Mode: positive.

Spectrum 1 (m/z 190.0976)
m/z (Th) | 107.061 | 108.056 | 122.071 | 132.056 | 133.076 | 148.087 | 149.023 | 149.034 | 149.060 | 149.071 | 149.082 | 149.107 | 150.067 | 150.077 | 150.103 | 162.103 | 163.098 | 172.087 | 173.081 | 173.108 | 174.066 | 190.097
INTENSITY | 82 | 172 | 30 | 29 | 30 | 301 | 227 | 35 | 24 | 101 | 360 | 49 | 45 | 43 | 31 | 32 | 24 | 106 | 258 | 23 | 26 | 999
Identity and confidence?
Likely formula C10H11N3O ([M+H]+, ion C10H12N3O+). RT 8.7 min.

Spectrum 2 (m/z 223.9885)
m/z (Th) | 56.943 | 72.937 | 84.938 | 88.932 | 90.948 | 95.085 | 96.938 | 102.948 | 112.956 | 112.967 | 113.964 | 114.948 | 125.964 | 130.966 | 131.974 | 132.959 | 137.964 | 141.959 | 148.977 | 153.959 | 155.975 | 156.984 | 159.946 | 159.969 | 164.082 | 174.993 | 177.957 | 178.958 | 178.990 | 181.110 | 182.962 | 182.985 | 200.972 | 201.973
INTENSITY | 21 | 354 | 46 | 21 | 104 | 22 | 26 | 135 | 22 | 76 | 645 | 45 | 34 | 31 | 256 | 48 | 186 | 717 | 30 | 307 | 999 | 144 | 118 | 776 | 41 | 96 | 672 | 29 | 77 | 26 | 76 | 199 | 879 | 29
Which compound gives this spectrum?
Reads as inorganic or metal-containing ion. Estimated probability 0.80. RT 8.7 min.

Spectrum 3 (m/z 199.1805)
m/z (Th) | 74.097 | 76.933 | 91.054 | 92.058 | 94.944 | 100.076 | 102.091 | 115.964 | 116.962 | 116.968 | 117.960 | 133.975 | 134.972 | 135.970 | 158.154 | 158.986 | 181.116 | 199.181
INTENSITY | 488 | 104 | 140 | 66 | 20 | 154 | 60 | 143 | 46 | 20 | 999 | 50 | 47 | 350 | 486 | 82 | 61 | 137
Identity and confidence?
Tentative composition C11H23N2O+. Some main peaks are unassigned, so the spectrum may be mixed. RT 8.7 min.

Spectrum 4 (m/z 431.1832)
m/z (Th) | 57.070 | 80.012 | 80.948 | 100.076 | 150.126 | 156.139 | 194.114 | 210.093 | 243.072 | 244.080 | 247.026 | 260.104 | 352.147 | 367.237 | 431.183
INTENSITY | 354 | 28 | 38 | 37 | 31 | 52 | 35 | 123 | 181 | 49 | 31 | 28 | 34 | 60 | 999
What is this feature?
Tentative composition C18H36N2NaO2S3+. Estimated probability 0.64. RT 8.7 min.
Peaks:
- 57.070 C4H9+
- 80.012 C2H3NNaO+
- 100.076 C5H10NO+
- 150.126 C8H17NNa+
- 156.139 C9H18NO+
- 194.114 C9H17NNaO2+
- 210.093 C9H17NNaOS+
- 244.080 C9H19NNaOS2+ (loss of C9H17NOS)
- 247.026 C8H16NaOS3+ (loss of C10H20N2O)
- 367.237 C18H36N2NaO2S+ (loss of S2)
- 431.183 C18H36N2NaO2S3+ precursor
Possible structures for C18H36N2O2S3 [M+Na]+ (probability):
- S-(dibutylcarbamoyldisulfanyl) N,N-dibutylcarbamothioate, CCCCN(CCCC)C(=O)SSSC(=O)N(CCCC)CCCC (31%)
- CC(C)CN(CC(C)C)C(=O)SSSC(=O)N(CC(C)C)CC(C)C (in silico) (5%)
- other (64%)

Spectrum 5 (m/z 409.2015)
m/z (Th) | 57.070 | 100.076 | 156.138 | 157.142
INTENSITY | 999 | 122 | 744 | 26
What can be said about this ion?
[M+H]+ of C18H36N2O2S3; best candidate, uncertain: S-(dibutylcarbamoyldisulfanyl) N,N-dibutylcarbamothioate, CCCCN(CCCC)C(=O)SSSC(=O)N(CCCC)CCCC. Estimated probability 0.66. RT 8.7 min.
Peaks:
- 57.070 C4H9+
- 100.076 C5H10NO+
- 156.138 C9H18NO+
Possible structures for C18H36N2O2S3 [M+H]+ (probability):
- S-(dibutylcarbamoyldisulfanyl) N,N-dibutylcarbamothioate, CCCCN(CCCC)C(=O)SSSC(=O)N(CCCC)CCCC (66%)
- other (34%)

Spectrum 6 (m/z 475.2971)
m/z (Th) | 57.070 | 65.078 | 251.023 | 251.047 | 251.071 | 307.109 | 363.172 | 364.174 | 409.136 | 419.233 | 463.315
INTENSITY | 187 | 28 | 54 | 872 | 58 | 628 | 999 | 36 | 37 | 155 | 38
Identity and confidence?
[M+H]+ of C28H43O4P; best candidate, uncertain: bis(2,4-ditert-butylphenyl) hydrogen phosphate, CC(C)(C)c1ccc(OP(=O)(O)Oc2ccc(C(C)(C)C)cc2C(C)(C)C)c(C(C)(C)C)c1. Likely class: Organic phosphoric acids and derivatives. Estimated probability 0.58. RT 8.7 min.
Peaks:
- 57.070 C4H9+
- 251.047 C12H12O4P+
- 307.109 C16H20O4P+ (loss of C12H24)
- 363.172 C20H28O4P+ (loss of C8H16)
- 419.233 C24H36O4P+ (loss of C4H8)
Possible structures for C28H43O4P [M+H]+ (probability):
- bis(2,4-ditert-butylphenyl) hydrogen phosphate, CC(C)(C)c1ccc(OP(=O)(O)Oc2ccc(C(C)(C)C)cc2C(C)(C)C)c(C(C)(C)C)c1 (58%)
- other (42%)

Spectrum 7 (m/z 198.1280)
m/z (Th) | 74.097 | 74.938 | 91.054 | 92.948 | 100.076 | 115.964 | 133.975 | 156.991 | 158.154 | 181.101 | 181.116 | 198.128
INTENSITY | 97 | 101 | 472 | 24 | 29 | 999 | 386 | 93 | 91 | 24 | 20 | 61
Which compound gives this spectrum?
Ion formula C14H16N+; adduct and structure open. Some main peaks are unassigned, so the spectrum may be mixed. RT 8.7 min.

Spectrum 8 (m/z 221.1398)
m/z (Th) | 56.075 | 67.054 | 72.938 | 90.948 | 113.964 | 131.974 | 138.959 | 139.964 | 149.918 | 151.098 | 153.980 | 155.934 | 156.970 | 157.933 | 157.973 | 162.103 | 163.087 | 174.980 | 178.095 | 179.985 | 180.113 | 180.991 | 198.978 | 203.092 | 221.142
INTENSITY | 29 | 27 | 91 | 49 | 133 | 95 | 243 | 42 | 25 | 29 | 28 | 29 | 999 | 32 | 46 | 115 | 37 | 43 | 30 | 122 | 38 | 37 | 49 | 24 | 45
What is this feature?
Reads as inorganic or metal-containing ion. Estimated probability 0.80. RT 8.8 min.

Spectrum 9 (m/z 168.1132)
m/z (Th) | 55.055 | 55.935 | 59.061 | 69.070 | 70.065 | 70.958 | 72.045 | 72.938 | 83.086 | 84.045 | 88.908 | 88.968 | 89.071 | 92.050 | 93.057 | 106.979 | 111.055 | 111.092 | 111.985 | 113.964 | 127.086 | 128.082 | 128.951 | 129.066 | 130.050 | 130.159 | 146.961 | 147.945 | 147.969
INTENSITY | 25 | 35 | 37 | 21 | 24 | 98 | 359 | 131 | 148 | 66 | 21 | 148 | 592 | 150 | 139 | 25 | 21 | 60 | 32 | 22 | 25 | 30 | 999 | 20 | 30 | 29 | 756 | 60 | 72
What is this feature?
Tentative composition C8H14N3O+. This ion alone may not settle the call. Some main peaks are unassigned, so the spectrum may be mixed. RT 8.8 min.

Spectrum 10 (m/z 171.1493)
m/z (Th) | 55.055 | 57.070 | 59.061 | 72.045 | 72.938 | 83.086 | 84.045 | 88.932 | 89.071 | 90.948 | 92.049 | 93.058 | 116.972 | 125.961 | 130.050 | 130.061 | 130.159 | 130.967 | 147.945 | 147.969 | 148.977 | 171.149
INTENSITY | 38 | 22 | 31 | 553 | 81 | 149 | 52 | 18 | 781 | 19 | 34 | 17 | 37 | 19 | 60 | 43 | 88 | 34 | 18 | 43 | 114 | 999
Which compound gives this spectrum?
[M+H]+ of C9H18N2O; best candidate, uncertain: 3-Cyclohexyl-1,1-dimethylurea, CN(C)C(=O)NC1CCCCC1. Estimated probability 0.58. RT 8.8 min.
Peaks:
- 55.055 C4H7+ (loss of C5H12N2O)
- 72.045 C3H6NO+ (loss of C6H13N)
- 83.086 C6H11+ (loss of C3H8N2O)
- 84.045 C4H6NO+ (loss of C5H13N)
- 89.071 C3H9N2O+ (loss of C6H10)
- 92.049 C6H6N+ (loss of C3H13NO)
- 171.149 C9H19N2O+ precursor
Possible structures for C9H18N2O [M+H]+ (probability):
- 3-Cyclohexyl-1,1-dimethylurea, CN(C)C(=O)NC1CCCCC1 (58%)
- other (42%)

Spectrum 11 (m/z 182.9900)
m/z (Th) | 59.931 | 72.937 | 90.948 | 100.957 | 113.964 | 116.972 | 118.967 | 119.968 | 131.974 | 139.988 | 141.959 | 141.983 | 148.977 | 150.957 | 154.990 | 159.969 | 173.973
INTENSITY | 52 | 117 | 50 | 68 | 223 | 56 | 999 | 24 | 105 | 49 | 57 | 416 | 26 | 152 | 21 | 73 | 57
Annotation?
Reads as inorganic or metal-containing ion. Estimated probability 0.80. RT 8.8 min.

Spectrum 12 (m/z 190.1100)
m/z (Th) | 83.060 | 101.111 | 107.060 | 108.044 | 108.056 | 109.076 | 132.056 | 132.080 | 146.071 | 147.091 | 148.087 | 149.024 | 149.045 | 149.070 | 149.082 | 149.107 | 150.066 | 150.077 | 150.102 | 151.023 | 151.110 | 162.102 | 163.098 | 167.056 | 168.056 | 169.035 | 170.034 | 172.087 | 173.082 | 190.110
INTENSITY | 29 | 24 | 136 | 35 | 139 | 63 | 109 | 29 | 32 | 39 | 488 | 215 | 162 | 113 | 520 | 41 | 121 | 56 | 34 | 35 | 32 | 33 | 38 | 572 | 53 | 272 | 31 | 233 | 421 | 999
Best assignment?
Tentative composition C9H12N5+. This scan alone may not settle the call. Estimated probability 0.67. RT 8.8 min.
Peaks:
- 83.060 C4H7N2+ (loss of C5H5N3)
- 107.060 C6H7N2+ (loss of C3H5N3)
- 108.056 C5H6N3+ (loss of C4H6N2)
- 109.076 C6H9N2+ (loss of C3H3N3)
- 132.056 C7H6N3+ (loss of C2H6N2)
- 146.071 C8H8N3+ (loss of CH4N2)
- 148.087 C8H10N3+ (loss of CH2N2)
- 149.070 C6H7N5+•
- 149.082 C7H9N4+ (loss of C2H3N)
- 150.077 C6H8N5+ (loss of C3H4)
- 150.102 C8H12N3+ (loss of CN2)
- 163.098 C8H11N4+ (loss of HCN)
- 173.082 C9H9N4+ (loss of NH3)
- 190.110 C9H12N5+ precursor

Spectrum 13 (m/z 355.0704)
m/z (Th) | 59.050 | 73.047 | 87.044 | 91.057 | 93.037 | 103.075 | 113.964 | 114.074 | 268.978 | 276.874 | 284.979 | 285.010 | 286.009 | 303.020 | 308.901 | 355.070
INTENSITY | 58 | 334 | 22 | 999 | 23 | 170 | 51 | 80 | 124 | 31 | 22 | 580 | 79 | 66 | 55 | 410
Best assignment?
Reads as siloxane background ion. Estimated probability 0.95. RT 8.8 min.

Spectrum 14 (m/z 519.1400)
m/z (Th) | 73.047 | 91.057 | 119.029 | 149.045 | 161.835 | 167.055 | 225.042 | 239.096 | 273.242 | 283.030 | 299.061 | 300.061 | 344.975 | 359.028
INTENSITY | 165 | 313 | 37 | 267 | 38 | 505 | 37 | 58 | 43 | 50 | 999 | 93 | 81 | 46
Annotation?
Reads as siloxane background ion. Estimated probability 0.95. RT 8.8 min.

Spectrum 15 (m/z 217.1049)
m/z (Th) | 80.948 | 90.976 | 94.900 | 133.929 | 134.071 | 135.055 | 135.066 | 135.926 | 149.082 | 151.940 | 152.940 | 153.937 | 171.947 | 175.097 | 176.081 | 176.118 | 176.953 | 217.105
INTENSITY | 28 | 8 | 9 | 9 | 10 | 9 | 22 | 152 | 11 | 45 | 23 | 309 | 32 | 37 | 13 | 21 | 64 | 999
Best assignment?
Reads as inorganic or metal-containing ion. This scan alone may not settle the call. Estimated probability 0.78. RT 8.8 min.

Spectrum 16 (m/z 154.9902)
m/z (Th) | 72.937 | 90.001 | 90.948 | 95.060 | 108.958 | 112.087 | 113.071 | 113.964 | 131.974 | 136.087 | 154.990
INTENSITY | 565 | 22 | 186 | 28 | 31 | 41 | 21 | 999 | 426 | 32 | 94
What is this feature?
Reads as inorganic or metal-containing ion. Estimated probability 0.80. RT 8.9 min.

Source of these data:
MS platform: Q Exactive
Preparation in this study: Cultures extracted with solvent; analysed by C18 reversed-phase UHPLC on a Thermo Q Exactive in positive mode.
Method: C18 RP-UHPLC positive, Q Exactive
Run type: standard
Dataset: cheese cultures - Jan 2018
Keywords: cheese, bacteria, fungi, untargeted
Accession: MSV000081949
